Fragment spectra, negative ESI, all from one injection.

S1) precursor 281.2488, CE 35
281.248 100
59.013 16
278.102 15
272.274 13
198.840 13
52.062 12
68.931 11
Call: Tentative composition C18H33O2-. A better scan would help confirm this. Retention time: 21.1 min.

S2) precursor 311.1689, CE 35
311.168 100 precursor
183.012 54 C8H7O3S-
184.020 8 C8H8O3S-•
110.899 7
299.948 7
128.894 6
Call: Tentative composition C17H27O3S-. Likely class: Benzene and substituted derivatives. Estimated probability 0.67. Retention time: 21.1 min.
Possible structures for C17H28O3S [M-H]- (probability): 4-undecylbenzenesulfonic acid, CCCCCCCCCCCc1ccc(S(=O)(=O)O)cc1 0.17 | 4-undecan-3-ylbenzenesulfonic acid, CCCCCCCCC(CC)c1ccc(S(=O)(=O)O)cc1 0.07 | C11-LAS, CCCCCCC(CCCC)c1ccc(S(=O)(=O)O)cc1 0.06 | other 0.70

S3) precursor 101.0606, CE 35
59.014 100 C2H3O2- loss of C3H6
101.060 30 precursor
63.076 12
75.902 12
94.974 11
Call: C5H9O2-; most likely C5H10O2 as [M-H]-. No structure assigned. A better scan would help confirm this. Estimated probability 0.71. Retention time: 21.1 min.

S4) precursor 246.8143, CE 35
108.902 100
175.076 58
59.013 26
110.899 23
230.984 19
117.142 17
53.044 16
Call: Reads as inorganic or metal-containing ion. A better scan would help confirm this. Estimated probability 0.78. Retention time: 21.1 min.

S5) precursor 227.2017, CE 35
227.201 100 precursor
59.013 76 C2H3O2-
166.983 19
139.072 9
73.938 9
Call: C14H27O2-; most likely C14H28O2 as [M-H]-. No structure assigned. Estimated probability 0.82. Retention time: 21.1 min.
Possible structures for C14H28O2 [M-H]- (probability): Dodecyl acetate, CCCCCCCCCCCCOC(C)=O 0.25 | other 0.75

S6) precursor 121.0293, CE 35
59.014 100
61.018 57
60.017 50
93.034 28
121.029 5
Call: C7H5O2-; most likely C7H6O2 as [M-H]-. No structure assigned. Retention time: 21.1 min.

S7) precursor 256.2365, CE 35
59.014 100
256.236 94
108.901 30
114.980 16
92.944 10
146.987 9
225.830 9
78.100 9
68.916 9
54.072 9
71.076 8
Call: Ion formula C16H31O2-; adduct and structure open. What was isolated is the M+1 isotope of that ion. Estimated probability 0.91. Retention time: 21.1 min.

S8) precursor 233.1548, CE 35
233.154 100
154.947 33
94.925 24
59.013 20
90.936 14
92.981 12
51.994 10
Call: Tentative composition C15H21O2-. A better scan would help confirm this. Retention time: 21.1 min.

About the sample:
Organism: Vibrio cholerae
Mass spectrometer: Thermo Fusion Orbitrap
Study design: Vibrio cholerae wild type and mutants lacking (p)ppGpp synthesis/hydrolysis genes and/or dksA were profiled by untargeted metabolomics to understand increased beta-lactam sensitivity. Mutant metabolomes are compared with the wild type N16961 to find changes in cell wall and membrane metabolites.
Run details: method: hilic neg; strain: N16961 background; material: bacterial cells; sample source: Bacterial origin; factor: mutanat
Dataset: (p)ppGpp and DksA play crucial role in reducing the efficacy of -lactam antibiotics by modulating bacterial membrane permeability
